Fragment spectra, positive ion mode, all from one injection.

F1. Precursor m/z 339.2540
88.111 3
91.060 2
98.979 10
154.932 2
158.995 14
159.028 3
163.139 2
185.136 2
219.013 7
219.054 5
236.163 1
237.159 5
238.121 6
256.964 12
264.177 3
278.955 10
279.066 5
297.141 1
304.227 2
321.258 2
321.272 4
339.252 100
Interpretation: By mass alone: 88.111 C5H14N+. Retention 0.7 min.

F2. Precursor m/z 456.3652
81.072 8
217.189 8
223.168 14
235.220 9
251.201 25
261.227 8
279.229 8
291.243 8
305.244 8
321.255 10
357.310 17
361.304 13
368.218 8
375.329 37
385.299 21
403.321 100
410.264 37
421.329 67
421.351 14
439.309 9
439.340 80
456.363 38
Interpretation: Mass differences fit NH3 to 439.340, H2O + NH3 to 421.329. Candidate ion formulas, none certain: C26H50NO5+ 0.41. Retention 0.9 min.

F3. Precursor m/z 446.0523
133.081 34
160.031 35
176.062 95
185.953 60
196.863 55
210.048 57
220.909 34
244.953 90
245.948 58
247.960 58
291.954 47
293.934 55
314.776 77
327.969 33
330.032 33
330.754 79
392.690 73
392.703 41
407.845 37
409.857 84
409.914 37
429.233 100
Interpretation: Peaks explained: 293.934 C10H5BrN3OS+, 291.954 C11H7BrN3S+. Best ion formula, uncertain: C20H21BrN3O2S+. Retention 0.3 min.

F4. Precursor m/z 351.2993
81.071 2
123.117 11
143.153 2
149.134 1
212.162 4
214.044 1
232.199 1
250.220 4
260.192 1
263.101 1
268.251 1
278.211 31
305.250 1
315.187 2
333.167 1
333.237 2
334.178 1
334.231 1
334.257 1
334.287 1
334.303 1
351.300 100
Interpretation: By mass alone: 143.153 C8H19N2+, 123.117 C9H15+. Candidate ion formulas, none certain: C21H39N2O2+ 0.20. Retention 0.7 min.

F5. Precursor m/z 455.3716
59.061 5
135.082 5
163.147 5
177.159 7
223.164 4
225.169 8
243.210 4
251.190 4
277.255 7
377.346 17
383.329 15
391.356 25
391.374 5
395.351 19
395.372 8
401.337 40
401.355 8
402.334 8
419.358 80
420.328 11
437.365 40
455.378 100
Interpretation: Mass differences fit C2H4O2 to 395.351, CH2O2 + H2O to 391.356. By mass alone: 59.061 C2H7N2+. Retention 1.2 min.

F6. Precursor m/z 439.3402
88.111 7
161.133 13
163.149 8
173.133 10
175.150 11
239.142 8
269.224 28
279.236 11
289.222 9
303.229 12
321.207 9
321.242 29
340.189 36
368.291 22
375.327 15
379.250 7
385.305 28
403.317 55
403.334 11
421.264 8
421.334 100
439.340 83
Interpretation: Mass differences fit CH2O2 + H2O to 375.327. By mass alone: 173.133 C13H17+, 163.149 C12H19+, 161.133 C12H17+. Retention 0.9 min.

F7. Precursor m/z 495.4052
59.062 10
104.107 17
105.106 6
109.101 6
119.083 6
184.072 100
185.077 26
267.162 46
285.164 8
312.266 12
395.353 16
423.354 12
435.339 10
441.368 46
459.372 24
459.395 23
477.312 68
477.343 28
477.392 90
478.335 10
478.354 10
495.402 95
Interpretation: By mass alone: 109.101 C8H13+, 104.107 C5H14NO+. Retention 1.4 min.

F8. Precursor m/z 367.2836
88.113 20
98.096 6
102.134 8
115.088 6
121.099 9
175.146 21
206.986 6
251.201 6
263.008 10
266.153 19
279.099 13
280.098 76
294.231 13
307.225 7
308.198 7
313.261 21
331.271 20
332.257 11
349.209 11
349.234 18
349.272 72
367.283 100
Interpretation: Best ion formula, uncertain: C22H39O4+. Retention 0.9 min.

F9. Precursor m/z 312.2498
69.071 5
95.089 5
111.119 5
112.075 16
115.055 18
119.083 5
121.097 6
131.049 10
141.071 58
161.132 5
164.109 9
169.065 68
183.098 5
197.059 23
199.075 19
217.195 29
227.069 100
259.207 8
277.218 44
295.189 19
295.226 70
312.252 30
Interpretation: By mass alone: 121.097 C4H13N2O2+. Retention 0.8 min.

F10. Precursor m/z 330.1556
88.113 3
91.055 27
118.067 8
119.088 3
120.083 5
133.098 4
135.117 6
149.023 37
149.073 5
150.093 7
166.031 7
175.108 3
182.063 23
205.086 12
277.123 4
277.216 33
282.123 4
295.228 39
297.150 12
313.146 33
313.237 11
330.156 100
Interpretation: Mass differences fit C6H12O6 to 150.093. By mass alone: 135.117 C10H15+, 91.055 C7H7+, 88.113 C5H14N+. Retention 0.5 min.

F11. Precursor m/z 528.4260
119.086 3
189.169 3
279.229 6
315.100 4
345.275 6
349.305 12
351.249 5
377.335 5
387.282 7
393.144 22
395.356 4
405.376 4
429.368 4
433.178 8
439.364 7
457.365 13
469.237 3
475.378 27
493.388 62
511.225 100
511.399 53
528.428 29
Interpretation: Mass differences fit H2O + NH3 to 493.388. Fragment formulas: 511.399 C30H55O6+, 493.388 C30H53O5+, 475.378 C30H51O4+. Best ion formula, uncertain: C30H58NO6+. Retention 1.1 min.

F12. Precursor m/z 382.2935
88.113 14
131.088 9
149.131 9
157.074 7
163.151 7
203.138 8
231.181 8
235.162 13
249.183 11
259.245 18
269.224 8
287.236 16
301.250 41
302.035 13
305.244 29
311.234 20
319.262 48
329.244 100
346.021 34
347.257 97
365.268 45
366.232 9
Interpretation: Mass differences fit NH3 to 365.268, H2O + NH3 to 347.257. By mass alone: 88.113 C5H14N+. Retention 0.6 min.

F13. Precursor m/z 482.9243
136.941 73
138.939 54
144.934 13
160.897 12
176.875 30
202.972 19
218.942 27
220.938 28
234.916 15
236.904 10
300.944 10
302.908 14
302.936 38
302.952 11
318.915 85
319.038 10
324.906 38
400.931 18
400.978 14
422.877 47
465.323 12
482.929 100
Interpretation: Likely inorganic or metal-containing ion. Retention 0.4 min.

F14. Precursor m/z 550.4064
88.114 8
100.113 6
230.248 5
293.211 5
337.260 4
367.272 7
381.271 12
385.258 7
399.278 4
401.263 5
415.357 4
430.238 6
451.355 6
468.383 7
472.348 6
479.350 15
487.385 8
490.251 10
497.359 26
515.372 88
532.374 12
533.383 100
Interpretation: Mass differences fit NH3 to 533.383, H2O + NH3 to 515.372. By mass alone: 100.113 C6H14N+. Candidate ion formulas, none certain: C30H57NNaO6+ 0.60; C27H56N3O8+ 0.40. Top candidate: [M+Na]+ of C30H57NO6. Retention 0.8 min.

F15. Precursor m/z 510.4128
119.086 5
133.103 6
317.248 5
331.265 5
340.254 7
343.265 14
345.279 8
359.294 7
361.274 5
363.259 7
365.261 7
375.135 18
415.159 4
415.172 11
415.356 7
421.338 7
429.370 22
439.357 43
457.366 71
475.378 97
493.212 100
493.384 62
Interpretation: Mass differences fit H2O + NH3 to 475.378. Best ion formula, uncertain: C30H56NO5+. This ion alone may not settle the call. Retention 1.0 min.

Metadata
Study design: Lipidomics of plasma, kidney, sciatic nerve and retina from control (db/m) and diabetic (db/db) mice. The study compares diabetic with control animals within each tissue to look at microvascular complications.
Run type: pooled QC
Dataset: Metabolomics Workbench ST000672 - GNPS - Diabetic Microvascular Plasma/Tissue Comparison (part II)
